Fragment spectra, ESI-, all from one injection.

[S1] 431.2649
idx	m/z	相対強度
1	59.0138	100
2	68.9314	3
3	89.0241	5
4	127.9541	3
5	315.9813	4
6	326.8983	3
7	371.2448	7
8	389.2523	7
Likely formula C22H40O8 ([M-H]-, ion C22H39O8-). CE 27.5.
Annotated peaks: m/z 59.0138 C2H3O2- | m/z 89.0241 C3H5O3- | m/z 371.2448 C20H35O6-

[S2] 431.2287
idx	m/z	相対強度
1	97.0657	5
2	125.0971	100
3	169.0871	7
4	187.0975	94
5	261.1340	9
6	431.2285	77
Best ion formula, uncertain: C21H35O9-. CE 27.5.
Annotated peaks: m/z 97.0657 C6H9O- | m/z 125.0971 C8H13O- | m/z 169.0871 C9H13O3- | m/z 187.0975 C9H15O4- | m/z 261.1340 C12H21O6- | m/z 431.2285 C21H35O9- precursor

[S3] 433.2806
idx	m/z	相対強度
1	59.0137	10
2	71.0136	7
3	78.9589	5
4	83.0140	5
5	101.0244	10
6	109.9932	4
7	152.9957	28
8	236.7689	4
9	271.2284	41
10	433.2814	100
Likely formula C22H42O8 ([M-H]-, ion C22H41O8-). CE 27.5.
Annotated peaks: m/z 59.0137 C2H3O2- | m/z 71.0136 C3H3O2- | m/z 83.0140 C4H3O2- | m/z 101.0244 C4H5O3- | m/z 271.2284 C16H31O3- | m/z 433.2814 C22H41O8- precursor
Chance of each structure for C22H42O8 [M-H]-: 42% 16-(beta-glucopyranosyloxy)hexadecanoic acid, O=C(O)CCCCCCCCCCCCCCCOC1OC(CO)C(O)C(O)C1O | 58% something else

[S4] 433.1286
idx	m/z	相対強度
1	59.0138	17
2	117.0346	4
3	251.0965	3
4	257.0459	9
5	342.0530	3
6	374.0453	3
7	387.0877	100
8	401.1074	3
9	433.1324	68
Losses from the precursor: C2H6O to 387.0877. Ranked ion formulas (unconfirmed): C17H25N2O9S- 0.57; C25H21O7- 0.28; C20H22ClN4O5- 0.11. The first would be C17H26N2O9S as [M-H]-. Assuming C17H25N2O9S-: peaks explained: 387.0877 C15H19N2O8S-, 59.0138 C2H3O2-. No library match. CE 27.5.

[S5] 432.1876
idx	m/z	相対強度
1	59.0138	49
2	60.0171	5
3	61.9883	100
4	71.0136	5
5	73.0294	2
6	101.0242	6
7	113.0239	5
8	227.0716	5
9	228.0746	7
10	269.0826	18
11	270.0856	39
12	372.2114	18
Best ion formula, uncertain: C19H30NO10-. CE 27.5.
Annotated peaks: m/z 59.0138 C2H3O2- | m/z 71.0136 C3H3O2- | m/z 101.0242 C4H5O3- | m/z 113.0239 C5H5O3- | m/z 227.0716 C14H11O3- | m/z 269.0826 C16H13O4-

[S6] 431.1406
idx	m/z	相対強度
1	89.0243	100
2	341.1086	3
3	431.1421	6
Best ion formula, uncertain: C15H27O14-. CE 27.5.
Annotated peaks: m/z 89.0243 C3H5O3- | m/z 431.1421 C15H27O14- precursor

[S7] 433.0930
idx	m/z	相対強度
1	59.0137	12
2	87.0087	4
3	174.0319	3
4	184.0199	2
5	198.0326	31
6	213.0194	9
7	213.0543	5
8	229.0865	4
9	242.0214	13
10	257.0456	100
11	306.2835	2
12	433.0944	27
Best ion formula, uncertain: C24H17O8-. CE 27.5.
Annotated peaks: m/z 59.0137 C2H3O2- | m/z 257.0456 C14H9O5- | m/z 433.0944 C24H17O8- precursor

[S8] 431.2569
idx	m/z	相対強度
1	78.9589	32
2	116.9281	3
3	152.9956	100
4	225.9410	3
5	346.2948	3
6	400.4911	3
Best ion formula, uncertain: C22H40O6P-. CE 27.5.
Annotated peaks: m/z 78.9589 O3P- | m/z 152.9956 C3H6O5P-

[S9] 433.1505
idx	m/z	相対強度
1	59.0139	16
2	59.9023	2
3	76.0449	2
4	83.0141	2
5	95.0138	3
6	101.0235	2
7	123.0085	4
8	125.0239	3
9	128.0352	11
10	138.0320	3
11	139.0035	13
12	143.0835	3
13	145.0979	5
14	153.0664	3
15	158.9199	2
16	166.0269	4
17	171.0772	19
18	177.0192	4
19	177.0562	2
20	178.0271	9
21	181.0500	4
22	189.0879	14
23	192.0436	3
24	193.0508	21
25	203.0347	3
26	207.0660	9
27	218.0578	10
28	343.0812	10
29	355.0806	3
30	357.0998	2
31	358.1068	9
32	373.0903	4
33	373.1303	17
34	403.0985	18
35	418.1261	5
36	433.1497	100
Best ion formula, uncertain: C22H25O9-. CE 27.5.
Annotated peaks: m/z 59.0139 C2H3O2- | m/z 83.0141 C4H3O2- | m/z 95.0138 C5H3O2- | m/z 125.0239 C6H5O3- | m/z 138.0320 C7H6O3-• | m/z 166.0269 C8H6O4-• | m/z 177.0192 C9H5O4- | m/z 177.0562 C10H9O3- | m/z 178.0271 C9H6O4-• | m/z 192.0436 C10H8O4-• | m/z 193.0508 C10H9O4- | m/z 203.0347 C11H7O4- | m/z 207.0660 C11H11O4- | m/z 357.0998 C19H17O7- | m/z 358.1068 C19H18O7-• | m/z 373.1303 C20H21O7- | m/z 433.1497 C22H25O9- precursor

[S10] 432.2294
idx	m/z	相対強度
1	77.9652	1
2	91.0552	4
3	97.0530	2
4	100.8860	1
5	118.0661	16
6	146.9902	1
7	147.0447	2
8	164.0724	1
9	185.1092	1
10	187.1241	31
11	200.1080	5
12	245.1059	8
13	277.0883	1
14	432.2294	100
Best ion formula, uncertain: C26H30N3O3-. CE 27.5.
Annotated peaks: m/z 91.0552 C7H7- | m/z 118.0661 C8H8N- | m/z 147.0447 C9H7O2- | m/z 187.1241 C12H15N2- | m/z 200.1080 C13H14NO- | m/z 245.1059 C14H15NO3-• | m/z 432.2294 C26H30N3O3- precursor

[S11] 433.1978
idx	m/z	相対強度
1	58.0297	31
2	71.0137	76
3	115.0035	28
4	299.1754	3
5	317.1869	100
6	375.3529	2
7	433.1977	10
Best ion formula, uncertain: C22H29N2O7-. CE 27.5.
Annotated peaks: m/z 58.0297 C2H4NO- | m/z 71.0137 C3H3O2- | m/z 115.0035 C4H3O4- | m/z 317.1869 C18H25N2O3- | m/z 433.1977 C22H29N2O7- precursor

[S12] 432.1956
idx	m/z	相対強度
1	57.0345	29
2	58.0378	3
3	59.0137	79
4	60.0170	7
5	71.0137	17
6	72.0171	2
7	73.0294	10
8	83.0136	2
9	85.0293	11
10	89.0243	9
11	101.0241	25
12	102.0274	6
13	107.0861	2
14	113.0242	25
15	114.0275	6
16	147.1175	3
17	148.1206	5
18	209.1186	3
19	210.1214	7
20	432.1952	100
Small ions: 113.0242 C5H5O3-, 101.0241 C4H5O3-, 89.0243 C3H5O3-, 85.0293 C4H5O2-, 73.0294 C3H5O2-, 71.0137 C3H3O2-, 59.0137 C2H3O2-, 57.0345 C3H5O-. Often a marker: 113.0242 (hexuronic acid or hexose fragment); isomers are possible. No formula scored well. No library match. CE 27.5.

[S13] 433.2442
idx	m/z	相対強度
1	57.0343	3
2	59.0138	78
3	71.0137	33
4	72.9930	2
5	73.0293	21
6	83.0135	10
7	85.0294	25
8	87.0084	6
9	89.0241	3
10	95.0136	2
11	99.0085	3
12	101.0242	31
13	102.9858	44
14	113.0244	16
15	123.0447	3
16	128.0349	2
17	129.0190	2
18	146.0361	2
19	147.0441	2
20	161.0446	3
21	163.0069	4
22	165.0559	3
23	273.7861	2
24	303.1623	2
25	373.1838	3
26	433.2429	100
Likely formula C21H38O9 ([M-H]-, ion C21H37O9-). CE 27.5.
Annotated peaks: m/z 57.0343 C3H5O- | m/z 59.0138 C2H3O2- | m/z 71.0137 C3H3O2- | m/z 73.0293 C3H5O2- | m/z 83.0135 C4H3O2- | m/z 85.0294 C4H5O2- | m/z 87.0084 C3H3O3- | m/z 101.0242 C4H5O3- | m/z 113.0244 C5H5O3- | m/z 433.2429 C21H37O9- precursor

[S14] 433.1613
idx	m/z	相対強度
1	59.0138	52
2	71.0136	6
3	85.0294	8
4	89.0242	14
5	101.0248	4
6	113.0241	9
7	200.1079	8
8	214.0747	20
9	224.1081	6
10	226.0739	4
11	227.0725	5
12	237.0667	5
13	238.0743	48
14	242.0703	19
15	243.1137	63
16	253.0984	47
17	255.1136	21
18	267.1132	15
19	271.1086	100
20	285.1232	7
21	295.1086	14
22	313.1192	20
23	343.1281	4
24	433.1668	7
Best ion formula, uncertain: C21H25N2O8-. CE 27.5.
Annotated peaks: m/z 59.0138 C2H3O2- | m/z 71.0136 C3H3O2- | m/z 85.0294 C4H5O2- | m/z 89.0242 C3H5O3- | m/z 101.0248 C4H5O3- | m/z 113.0241 C5H5O3- | m/z 200.1079 C13H14NO- | m/z 214.0747 C12H10N2O2-• | m/z 224.1081 C15H14NO- | m/z 227.0725 C14H11O3- | m/z 237.0667 C14H9N2O2- | m/z 238.0743 C14H10N2O2-• | m/z 242.0703 C13H10N2O3-• | m/z 243.1137 C14H15N2O2- | m/z 253.0984 C15H13N2O2- | m/z 255.1136 C15H15N2O2- | m/z 271.1086 C15H15N2O3- | m/z 295.1086 C17H15N2O3- | m/z 313.1192 C17H17N2O4- | m/z 433.1668 C21H25N2O8- precursor

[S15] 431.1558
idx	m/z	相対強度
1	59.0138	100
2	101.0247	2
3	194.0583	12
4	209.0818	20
Likely Syringin, COc1cc(C=CCO)cc(OC)c1OC1OC(CO)C(O)C(O)C1O or a close isomer (C17H24O9, [M+CH3COO]-). Class: Organooxygen compounds. CE 27.5.
Annotated peaks: m/z 59.0138 C2H3O2- | m/z 194.0583 C10H10O4-• | m/z 209.0818 C11H13O4-
Chance of each structure for C17H24O9 [M+CH3COO]-: 71% Syringin, COc1cc(C=CCO)cc(OC)c1OC1OC(CO)C(O)C(O)C1O | 5% COc1ccc(C=CCO)c(OC)c1OC1OC(CO)C(O)C(O)C1O | 4% COc1cc(C=CCO)c(OC)c(OC2OC(CO)C(O)C(O)C2O)c1 | 20% something else

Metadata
Species named by the depositors: Selaginella moellendorffii
MS platform: Q Exactive
Title: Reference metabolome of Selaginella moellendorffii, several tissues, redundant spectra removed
